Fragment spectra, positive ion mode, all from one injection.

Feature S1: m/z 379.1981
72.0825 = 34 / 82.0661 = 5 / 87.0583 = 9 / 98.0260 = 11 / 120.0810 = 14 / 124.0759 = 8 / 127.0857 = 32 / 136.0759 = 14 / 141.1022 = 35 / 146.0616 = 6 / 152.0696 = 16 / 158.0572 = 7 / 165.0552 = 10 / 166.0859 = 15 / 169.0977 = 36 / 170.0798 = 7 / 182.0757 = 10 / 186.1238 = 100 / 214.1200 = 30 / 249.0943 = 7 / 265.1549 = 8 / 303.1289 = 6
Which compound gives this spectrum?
[M+H]+ of C18H26N4O5; a weak lead is Asn-Val-Phe, CC(C)C(NC(=O)C(N)CC(N)=O)C(=O)NC(Cc1ccccc1)C(=O)O or something close to it. Confidence 0.64. RT = 8.9 min.
Ranked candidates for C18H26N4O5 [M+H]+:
- Asn-Val-Phe, CC(C)C(NC(=O)C(N)CC(N)=O)C(=O)NC(Cc1ccccc1)C(=O)O 64%
- other 36%
Annotated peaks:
- 82.0661: C5H8N+
- 120.0810: C8H10N+
- 124.0759: C7H10NO+
- 127.0857: C6H11N2O+
- 136.0759: C8H10NO+
- 141.1022: C7H13N2O+
- 152.0696: C6H8N4O+•
- 158.0572: C5H8N3O3+
- 165.0552: C9H9O3+
- 166.0859: C9H12NO2+
- 169.0977: C8H13N2O2+
- 186.1238: C8H16N3O2+
- 214.1200: C9H16N3O3+
- 265.1549: C14H21N2O3+

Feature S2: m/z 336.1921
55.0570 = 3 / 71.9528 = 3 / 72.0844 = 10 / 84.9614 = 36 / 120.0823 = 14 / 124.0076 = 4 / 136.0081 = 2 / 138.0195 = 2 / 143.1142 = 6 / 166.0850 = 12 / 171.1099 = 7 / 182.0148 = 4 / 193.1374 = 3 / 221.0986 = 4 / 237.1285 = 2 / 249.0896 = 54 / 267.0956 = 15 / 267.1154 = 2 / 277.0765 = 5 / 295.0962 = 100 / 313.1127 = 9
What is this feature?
Composition C17H26N3O4+; not identified further. A better scan would help confirm this. Some main peaks are unassigned, so the spectrum may be mixed. RT = 8.9 min

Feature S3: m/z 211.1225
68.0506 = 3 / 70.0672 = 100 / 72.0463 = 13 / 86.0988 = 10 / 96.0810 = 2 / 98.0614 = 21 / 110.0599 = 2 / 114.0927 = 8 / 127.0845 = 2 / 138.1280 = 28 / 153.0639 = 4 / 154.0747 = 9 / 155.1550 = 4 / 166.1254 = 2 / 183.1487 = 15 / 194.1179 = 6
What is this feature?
Tentative composition C14H15N2+. This spectrum alone may not be enough to confirm it. Some main peaks are unassigned, so the spectrum may be mixed. RT = 8.9 min

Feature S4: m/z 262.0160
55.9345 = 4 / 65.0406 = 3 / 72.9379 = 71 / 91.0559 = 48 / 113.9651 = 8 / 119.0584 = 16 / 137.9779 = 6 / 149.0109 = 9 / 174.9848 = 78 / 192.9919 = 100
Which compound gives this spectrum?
Reads as metal adduct ion. Confidence 0.57. RT = 9.0 min

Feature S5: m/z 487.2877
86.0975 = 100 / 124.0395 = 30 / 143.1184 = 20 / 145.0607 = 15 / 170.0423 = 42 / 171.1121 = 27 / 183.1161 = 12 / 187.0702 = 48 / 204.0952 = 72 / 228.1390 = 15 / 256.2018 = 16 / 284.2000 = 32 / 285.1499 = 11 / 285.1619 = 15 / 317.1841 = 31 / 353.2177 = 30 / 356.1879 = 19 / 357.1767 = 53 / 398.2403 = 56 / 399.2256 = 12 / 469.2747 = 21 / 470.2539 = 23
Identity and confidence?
Tentative composition C21H39N6O7+. Confidence 0.58. RT = 8.9 min.
Ranked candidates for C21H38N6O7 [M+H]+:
- CCC(C)C(NC(=O)CNC(=O)C(NC(=O)C(C)N)C(C)C)C(=O)NCC(=O)NC(C)C(=O)O 20%
- other 80%
Annotated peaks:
- 86.0975: C5H12N+
- 124.0395: C6H6NO2+
- 143.1184: C7H15N2O+
- 145.0607: C5H9N2O3+
- 183.1161: C14H15+
- 187.0702: C5H9N5O3+•
- 204.0952: C16H12+•
- 228.1390: C15H18NO+
- 256.2018: C13H26N3O2+
- 353.2177: C17H29N4O4+
- 357.1767: C15H25N4O6+
- 398.2403: C18H32N5O5+ (loss of C3H7NO2)
- 399.2256: C18H31N4O6+ (loss of C3H8N2O)
- 469.2747: C21H37N6O6+ (loss of H2O)

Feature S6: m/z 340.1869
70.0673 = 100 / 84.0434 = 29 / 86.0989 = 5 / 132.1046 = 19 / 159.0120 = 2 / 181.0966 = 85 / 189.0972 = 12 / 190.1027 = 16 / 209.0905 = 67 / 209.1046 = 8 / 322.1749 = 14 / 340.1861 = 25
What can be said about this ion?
Composition C16H26N3O5+; not identified further. Another ion of the same compound would help confirm this. RT = 9.1 min

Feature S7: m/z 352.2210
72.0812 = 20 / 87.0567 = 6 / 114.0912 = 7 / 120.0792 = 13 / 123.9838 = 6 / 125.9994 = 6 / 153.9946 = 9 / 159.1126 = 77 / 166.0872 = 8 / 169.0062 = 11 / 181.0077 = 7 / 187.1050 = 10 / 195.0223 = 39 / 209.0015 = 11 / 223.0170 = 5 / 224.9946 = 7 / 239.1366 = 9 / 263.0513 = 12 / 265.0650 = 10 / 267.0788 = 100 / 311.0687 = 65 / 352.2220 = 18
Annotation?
Composition C16H31N3NaO4+; not identified further. Another ion of the same compound would help confirm this. Some main peaks are unassigned, so the spectrum may be mixed. RT = 8.9 min

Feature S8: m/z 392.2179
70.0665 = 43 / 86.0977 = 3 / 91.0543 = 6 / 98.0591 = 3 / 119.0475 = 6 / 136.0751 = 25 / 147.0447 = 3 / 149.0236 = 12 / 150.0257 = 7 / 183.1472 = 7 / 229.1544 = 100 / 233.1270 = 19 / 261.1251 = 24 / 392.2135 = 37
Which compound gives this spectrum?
[M+H]+ of C20H29N3O5; a weak lead is Tyr-Pro-Ile, CCC(C)C(NC(=O)C1CCCN1C(=O)C(N)Cc1ccc(O)cc1)C(=O)O or something close to it. Confidence 0.53. RT = 8.9 min.
Ranked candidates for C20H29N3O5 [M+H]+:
- Tyr-Pro-Ile, CCC(C)C(NC(=O)C1CCCN1C(=O)C(N)Cc1ccc(O)cc1)C(=O)O 18%
- Tyr-Pro-Leu, CC(C)CC(NC(=O)C1CCCN1C(=O)C(N)Cc1ccc(O)cc1)C(=O)O 18%
- other 64%
Annotated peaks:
- 91.0543: C7H7+
- 136.0751: C8H10NO+
- 149.0236: C8H5O3+
- 229.1544: C11H21N2O3+
- 261.1251: C14H17N2O3+

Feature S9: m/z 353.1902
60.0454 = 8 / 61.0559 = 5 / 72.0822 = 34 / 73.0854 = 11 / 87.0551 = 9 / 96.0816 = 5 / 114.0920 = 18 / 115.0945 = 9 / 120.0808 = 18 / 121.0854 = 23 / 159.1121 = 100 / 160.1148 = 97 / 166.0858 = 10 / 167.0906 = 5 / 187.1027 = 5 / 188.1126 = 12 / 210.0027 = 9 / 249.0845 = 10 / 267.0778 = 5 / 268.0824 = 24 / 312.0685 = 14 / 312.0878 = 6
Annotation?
Composition C17H26N3O5+; not identified further. What was isolated is the M+1 isotope of that ion. RT = 8.9 min

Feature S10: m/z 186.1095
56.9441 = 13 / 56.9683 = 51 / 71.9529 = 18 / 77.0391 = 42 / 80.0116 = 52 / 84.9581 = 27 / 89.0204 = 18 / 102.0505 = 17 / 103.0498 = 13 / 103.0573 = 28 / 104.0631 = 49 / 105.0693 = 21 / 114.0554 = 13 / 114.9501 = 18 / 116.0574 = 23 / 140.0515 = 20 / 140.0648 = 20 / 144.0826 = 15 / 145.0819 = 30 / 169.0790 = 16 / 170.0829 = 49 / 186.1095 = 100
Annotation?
No confident match or formula. RT = 9.1 min

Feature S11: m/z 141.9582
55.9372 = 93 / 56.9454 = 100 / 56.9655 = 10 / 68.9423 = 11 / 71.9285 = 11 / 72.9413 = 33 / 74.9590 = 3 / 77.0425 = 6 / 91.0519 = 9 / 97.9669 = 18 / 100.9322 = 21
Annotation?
Reads as inorganic or metal-containing ion. Confidence 0.80. RT = 9.1 min

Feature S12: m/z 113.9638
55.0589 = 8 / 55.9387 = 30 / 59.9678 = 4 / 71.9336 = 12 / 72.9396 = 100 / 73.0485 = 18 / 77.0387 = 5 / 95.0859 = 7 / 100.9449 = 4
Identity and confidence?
Reads as inorganic or metal-containing ion. Confidence 0.80. RT = 9.1 min

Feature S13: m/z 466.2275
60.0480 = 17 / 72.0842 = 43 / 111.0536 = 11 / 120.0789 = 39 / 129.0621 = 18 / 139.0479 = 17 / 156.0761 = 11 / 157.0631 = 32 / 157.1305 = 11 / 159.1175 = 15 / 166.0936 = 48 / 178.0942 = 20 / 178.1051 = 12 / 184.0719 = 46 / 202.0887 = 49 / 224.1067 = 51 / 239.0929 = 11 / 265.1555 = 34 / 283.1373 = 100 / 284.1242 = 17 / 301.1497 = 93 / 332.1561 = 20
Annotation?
Fragments with one fitting formula: 159.1175 C12H15+. RT = 9.1 min

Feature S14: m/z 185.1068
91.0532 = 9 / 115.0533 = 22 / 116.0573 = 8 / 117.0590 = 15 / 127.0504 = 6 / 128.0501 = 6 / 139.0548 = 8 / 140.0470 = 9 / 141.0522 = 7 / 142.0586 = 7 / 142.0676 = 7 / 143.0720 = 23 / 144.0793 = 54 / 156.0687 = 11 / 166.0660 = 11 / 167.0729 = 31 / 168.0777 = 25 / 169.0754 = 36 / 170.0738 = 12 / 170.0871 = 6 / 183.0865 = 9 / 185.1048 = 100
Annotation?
Fragments with one fitting formula: 128.0501 C9H6N+. RT = 9.0 min

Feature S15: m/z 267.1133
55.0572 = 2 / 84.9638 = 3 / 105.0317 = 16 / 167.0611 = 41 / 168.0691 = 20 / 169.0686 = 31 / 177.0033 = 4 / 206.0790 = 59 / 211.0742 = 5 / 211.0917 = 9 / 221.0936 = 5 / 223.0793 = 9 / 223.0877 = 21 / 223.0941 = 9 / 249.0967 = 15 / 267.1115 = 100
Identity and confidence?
Tentative composition C16H15N2O2+. A better scan would help confirm this. RT = 8.9 min

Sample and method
Source given for the study: vinegar
Mass spectrometer: Agilent 5977B,  TripleTOF5600
Material: commercial vinegar
Study: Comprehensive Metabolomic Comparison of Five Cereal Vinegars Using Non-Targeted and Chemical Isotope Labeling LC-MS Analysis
